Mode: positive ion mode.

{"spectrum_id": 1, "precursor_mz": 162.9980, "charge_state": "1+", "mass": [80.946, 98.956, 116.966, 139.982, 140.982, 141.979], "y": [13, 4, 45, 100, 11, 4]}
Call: Likely inorganic or metal-containing ion. Confidence 0.80. Elutes at 1.6 min.

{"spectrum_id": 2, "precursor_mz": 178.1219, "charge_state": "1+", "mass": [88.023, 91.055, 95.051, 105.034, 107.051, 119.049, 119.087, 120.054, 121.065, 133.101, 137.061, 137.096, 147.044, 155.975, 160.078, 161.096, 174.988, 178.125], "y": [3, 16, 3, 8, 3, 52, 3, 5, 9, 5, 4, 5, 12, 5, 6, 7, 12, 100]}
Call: Precursor loses NH3 to 161.096, C3H9N to 119.049. Low-mass fragments fit 137.096 C9H13O+, 133.101 C10H13+, 121.065 C8H9O+, 91.055 C7H7+. Candidate ion formulas, none certain: C11H16NO+, score 0.44. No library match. Elutes at 1.6 min.

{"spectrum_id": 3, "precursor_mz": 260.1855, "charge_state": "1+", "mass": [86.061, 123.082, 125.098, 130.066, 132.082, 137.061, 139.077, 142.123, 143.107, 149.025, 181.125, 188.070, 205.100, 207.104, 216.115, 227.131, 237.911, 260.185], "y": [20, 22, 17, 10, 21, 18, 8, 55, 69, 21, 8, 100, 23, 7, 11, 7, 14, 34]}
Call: Tentative composition C13H26NO4+. Much of the strong signal is not assigned to this ion. Elutes at 1.7 min.

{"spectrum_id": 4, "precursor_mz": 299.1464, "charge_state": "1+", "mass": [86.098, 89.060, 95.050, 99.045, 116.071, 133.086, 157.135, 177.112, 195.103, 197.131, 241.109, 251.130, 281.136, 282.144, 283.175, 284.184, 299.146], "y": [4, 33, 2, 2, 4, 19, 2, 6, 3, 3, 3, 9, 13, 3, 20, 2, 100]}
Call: Precursor loses H2O to 281.136. Low-mass fragments fit 133.086 C6H13O3+, 116.071 C5H10NO2+, 89.060 C4H9O2+. No confident formula. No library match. Elutes at 1.7 min.

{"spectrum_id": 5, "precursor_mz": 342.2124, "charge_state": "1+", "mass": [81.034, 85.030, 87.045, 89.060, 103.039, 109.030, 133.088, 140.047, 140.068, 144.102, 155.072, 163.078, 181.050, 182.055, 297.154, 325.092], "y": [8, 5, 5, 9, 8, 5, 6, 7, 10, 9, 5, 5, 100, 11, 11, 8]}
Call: Tentative composition C14H32NO8+. Confidence 0.67. Elutes at 1.7 min.
Peaks:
297.154: C12H25O8+ (loss of C2H7N)
181.050: C9H9O4+
103.039: C4H7O3+
89.060: C4H9O2+
81.034: C5H5O+

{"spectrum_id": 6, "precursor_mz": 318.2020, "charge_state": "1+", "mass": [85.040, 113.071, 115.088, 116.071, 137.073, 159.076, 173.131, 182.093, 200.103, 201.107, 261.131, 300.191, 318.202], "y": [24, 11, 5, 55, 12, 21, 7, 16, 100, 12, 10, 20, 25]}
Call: Tentative composition C14H28N3O5+. Confidence 0.61. Elutes at 1.7 min.
Peaks:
318.202: precursor
300.191: C14H26N3O4+ (loss of H2O)
200.103: C8H14N3O3+
159.076: C6H11N2O3+
116.071: C5H10NO2+
113.071: C5H9N2O+
85.040: C3H5N2O+

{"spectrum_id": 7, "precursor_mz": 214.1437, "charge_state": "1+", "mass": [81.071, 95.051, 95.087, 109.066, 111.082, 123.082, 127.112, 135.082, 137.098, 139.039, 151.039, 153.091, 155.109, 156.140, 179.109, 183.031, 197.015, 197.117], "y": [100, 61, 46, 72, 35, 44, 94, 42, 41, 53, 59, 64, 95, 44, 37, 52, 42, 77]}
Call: Composition C11H20NO3+; not identified further. A better scan would help confirm this. Much of the strong signal is not assigned to this ion. Elutes at 1.7 min.

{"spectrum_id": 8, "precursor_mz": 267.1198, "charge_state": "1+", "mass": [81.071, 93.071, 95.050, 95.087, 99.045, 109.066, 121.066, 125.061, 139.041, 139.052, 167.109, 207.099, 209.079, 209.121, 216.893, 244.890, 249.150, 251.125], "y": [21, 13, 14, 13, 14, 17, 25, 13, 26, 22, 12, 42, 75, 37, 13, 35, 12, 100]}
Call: Precursor loses C2H4O2 to 207.099. Low-mass fragments fit 109.066 C7H9O+. No confident formula. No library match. Elutes at 1.7 min.

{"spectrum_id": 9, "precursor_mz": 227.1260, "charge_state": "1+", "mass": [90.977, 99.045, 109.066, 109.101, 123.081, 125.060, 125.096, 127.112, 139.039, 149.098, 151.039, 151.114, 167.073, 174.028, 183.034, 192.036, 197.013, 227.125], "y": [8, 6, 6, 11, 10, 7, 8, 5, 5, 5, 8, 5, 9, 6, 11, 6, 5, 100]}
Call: Composition C10H20NaO4+; not identified further. Possibly formed in the source. Elutes at 1.7 min.

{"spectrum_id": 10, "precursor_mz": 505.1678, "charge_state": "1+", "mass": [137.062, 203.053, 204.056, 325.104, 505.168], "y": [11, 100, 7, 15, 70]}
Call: [M+Na]+ of C23H30O11; a weak lead is Hovetrichoside A, COc1cc(C(CO)C(OC2OC(CO)C(O)C(O)C2O)c2ccc(O)c(OC)c2)ccc1O or something close to it. Likely class: Stilbenes. Confidence 0.62. Elutes at 1.7 min.
Peaks:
505.168: precursor
325.104: C17H18NaO5+
203.053: C6H12NaO6+
Possible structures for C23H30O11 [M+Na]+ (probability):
Hovetrichoside A, COc1cc(C(CO)C(OC2OC(CO)C(O)C(O)C2O)c2ccc(O)c(OC)c2)ccc1O (62%)
other (38%)

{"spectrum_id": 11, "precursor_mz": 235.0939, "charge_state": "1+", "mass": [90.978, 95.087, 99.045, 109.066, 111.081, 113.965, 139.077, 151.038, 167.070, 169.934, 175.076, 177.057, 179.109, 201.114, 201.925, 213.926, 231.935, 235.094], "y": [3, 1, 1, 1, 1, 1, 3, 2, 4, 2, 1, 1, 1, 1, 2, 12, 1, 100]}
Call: Composition C11H16NaO4+; not identified further. A better scan would help confirm this. Elutes at 1.7 min.

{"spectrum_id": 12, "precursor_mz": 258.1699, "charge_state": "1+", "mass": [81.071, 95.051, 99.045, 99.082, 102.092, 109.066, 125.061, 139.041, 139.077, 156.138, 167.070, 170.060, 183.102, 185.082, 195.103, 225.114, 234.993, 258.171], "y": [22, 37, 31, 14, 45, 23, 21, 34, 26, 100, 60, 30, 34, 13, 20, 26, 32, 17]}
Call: Composition C13H24NO4+; not identified further. A better scan would help confirm this. Elutes at 1.7 min.

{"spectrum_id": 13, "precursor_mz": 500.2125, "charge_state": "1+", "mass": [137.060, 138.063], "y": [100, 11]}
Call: [M+NH4]+ of C23H30O11; a weak lead is COc1cc(C(CO)C(O)c2ccc(OC3OC(CO)C(O)C(O)C3O)c(OC)c2)ccc1O or something close to it. Confidence 0.51. Elutes at 1.7 min.
Peaks:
137.060: C8H9O2+
Possible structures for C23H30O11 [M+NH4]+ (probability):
Hovetrichoside A, COc1cc(C(CO)C(OC2OC(CO)C(O)C(O)C2O)c2ccc(O)c(OC)c2)ccc1O (12%)
COc1cc(C(CO)C(O)c2ccc(OC3OC(CO)C(O)C(O)C3O)c(OC)c2)ccc1O (11%)
other (77%)

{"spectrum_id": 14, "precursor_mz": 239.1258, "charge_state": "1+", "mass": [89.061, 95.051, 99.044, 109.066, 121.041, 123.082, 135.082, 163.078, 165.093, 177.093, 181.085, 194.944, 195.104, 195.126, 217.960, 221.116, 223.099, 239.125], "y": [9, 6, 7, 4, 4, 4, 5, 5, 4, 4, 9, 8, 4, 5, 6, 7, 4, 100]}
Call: Tentative composition C11H20NaO4+. A better scan would help confirm this. Elutes at 1.7 min.

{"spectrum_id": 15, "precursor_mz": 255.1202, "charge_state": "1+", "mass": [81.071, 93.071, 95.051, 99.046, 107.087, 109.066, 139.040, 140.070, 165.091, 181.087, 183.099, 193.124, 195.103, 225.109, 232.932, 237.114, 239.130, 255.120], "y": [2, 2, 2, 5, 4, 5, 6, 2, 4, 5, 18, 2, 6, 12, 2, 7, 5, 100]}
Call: Tentative composition C11H20NaO5+. Another ion of the same compound would help confirm this. Elutes at 1.7 min.

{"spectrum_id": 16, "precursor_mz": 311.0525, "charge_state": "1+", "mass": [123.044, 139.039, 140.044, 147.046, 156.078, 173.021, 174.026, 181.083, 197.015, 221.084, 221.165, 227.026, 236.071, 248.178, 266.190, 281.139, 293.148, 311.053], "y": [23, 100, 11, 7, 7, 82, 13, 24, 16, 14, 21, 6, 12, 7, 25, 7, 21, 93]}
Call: Likely formula C15H12O6 ([M+Na]+, ion C15H12NaO6+). Another ion of the same compound would help confirm this. Confidence 0.75. Elutes at 1.7 min.
Peaks:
311.053: precursor
173.021: C8H6NaO3+
139.039: C7H7O3+
123.044: C7H7O2+

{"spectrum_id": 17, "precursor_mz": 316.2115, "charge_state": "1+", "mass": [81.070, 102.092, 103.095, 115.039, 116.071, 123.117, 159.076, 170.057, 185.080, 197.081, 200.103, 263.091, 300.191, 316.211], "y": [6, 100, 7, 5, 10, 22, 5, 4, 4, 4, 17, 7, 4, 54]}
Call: Likely formula C16H29NO5 ([M+H]+, ion C16H30NO5+). Confidence 0.85. Elutes at 1.7 min.
Peaks:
316.211: precursor
185.080: C9H13O4+
123.117: C9H15+
116.071: C5H10NO2+
115.039: C5H7O3+
102.092: C5H12NO+
81.070: C6H9+
Possible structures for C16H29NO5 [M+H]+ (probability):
COC(=O)CCC(=O)OCCN1C(C)(C)CC(O)CC1(C)C (13%)
other (87%)

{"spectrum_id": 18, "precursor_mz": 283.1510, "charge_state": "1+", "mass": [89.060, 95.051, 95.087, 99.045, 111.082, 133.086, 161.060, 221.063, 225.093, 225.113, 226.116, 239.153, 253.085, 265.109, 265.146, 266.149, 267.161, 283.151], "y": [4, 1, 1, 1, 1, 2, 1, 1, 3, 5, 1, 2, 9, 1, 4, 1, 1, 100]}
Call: Tentative composition C13H24NaO5+. Elutes at 1.7 min.

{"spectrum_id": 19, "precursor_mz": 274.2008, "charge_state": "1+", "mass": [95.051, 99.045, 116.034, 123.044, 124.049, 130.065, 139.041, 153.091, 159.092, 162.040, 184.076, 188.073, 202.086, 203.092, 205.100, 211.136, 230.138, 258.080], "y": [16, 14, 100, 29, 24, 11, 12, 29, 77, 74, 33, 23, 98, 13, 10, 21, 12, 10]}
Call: Low-mass fragments fit 159.092 C10H11N2+, 116.034 C4H6NO3+. No confident formula. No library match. Elutes at 1.8 min.

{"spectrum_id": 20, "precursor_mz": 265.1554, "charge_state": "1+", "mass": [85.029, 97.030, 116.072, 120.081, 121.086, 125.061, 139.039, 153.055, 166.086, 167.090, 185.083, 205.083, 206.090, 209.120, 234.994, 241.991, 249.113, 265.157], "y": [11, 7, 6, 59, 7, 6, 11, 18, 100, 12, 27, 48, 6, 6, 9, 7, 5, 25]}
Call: Likely formula C14H20N2O3 ([M+H]+, ion C14H21N2O3+). Likely class: Carboxylic acids and derivatives. Confidence 0.78. Elutes at 1.8 min.
Peaks:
265.157: precursor
185.083: C12H11NO+•
166.086: C9H12NO2+ (loss of C5H9NO)
153.055: C8H9O3+
139.039: C7H7O3+
120.081: C8H10N+
85.029: C4H5O2+
Possible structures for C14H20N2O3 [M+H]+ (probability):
Valylphenylalanine, CC(C)C(N)C(=O)NC(Cc1ccccc1)C(=O)O (11%)
other (89%)

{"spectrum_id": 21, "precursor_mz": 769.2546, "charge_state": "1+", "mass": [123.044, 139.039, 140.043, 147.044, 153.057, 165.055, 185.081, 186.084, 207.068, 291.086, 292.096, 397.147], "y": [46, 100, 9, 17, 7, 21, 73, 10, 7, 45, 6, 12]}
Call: Tentative composition C35H45O19+. Confidence 0.67. Elutes at 1.8 min.
Peaks:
291.086: C15H15O6+
185.081: C9H13O4+
165.055: C9H9O3+
147.044: C9H7O2+
139.039: C7H7O3+
123.044: C7H7O2+

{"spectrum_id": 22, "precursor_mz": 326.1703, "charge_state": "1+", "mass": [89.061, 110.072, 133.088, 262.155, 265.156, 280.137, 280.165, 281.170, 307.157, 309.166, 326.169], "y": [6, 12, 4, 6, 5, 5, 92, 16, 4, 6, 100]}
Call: Precursor loses CH2O2 to 280.165. Candidate ion formulas, none certain: C15H24N3O5+, score 0.70. If right, neutral C15H23N3O5, [M+H]+. Under C15H24N3O5+: peaks explained: 280.165 C14H22N3O3+, 265.156 C14H21N2O3+, 262.155 C14H20N3O2+, 110.072 C5H8N3+. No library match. Elutes at 1.8 min.

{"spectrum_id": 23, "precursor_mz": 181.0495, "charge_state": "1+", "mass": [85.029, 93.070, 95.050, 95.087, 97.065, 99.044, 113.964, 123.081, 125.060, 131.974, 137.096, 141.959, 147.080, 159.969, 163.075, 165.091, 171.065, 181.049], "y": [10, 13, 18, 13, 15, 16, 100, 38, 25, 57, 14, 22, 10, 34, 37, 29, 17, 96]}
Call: Composition C9H9O4+; not identified further. Possibly formed in the source. Much of the strong signal is not assigned to this ion. Elutes at 1.8 min.

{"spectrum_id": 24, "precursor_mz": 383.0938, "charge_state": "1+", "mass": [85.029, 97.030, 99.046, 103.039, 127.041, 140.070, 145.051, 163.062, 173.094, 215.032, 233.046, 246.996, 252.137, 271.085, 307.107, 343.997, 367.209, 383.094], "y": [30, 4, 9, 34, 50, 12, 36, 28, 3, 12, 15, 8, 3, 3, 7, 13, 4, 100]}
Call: Low-mass fragments fit 103.039 C4H7O3+, 85.029 C4H5O2+. No confident formula. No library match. Elutes at 1.8 min.

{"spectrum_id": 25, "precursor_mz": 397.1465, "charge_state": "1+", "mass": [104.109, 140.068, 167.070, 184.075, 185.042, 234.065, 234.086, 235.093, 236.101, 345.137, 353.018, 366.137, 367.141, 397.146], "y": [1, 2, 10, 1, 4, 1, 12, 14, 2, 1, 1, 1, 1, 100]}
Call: [M+Na]+ of C17H26O9; a weak lead is Dihydrosyringin, COc1cc(CCCO)cc(OC)c1OC1OC(CO)C(O)C(O)C1O or something close to it. Confidence 0.51. Elutes at 1.8 min.
Peaks:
397.146: precursor
235.093: C11H16NaO4+
234.086: C11H15NaO4+•
185.042: C6H10NaO5+
167.070: C9H11O3+
Possible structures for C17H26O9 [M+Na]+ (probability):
Dihydrosyringin, COc1cc(CCCO)cc(OC)c1OC1OC(CO)C(O)C(O)C1O (41%)
other (59%)

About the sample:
Listed for the study as a whole: Homo sapiens, environmental samples
Instrument: Orbitrap (Q-Exactive)
Preparation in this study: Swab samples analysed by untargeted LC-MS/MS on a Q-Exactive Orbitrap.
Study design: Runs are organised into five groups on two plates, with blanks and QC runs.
Material: swab
